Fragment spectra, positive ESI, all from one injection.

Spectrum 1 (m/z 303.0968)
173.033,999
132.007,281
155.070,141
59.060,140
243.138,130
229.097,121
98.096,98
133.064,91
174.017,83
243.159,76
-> Mass differences fit C2H2O3 to 229.097. Low-mass fragments fit 98.096 C6H12N+, 59.060 C2H7N2+.

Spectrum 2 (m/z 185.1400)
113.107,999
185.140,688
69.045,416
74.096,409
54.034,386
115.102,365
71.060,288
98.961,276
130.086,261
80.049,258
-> Tentative composition C8H17N4O+. Estimated probability 0.59.
Annotated peaks: 54.034 C3H4N+ | 69.045 C3H5N2+ | 71.060 C3H7N2+ | 74.096 C4H12N+ | 80.049 C5H6N+ | 113.107 C6H13N2+ (C2H4N2O lost) | 185.140 C8H17N4O+ (precursor)

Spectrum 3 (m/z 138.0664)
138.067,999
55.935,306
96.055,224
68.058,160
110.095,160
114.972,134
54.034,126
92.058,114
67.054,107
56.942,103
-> Mass differences fit C2H2O to 96.055. Low-mass fragments fit 96.055 C4H6N3+, 67.054 C5H7+, 54.034 C3H4N+.
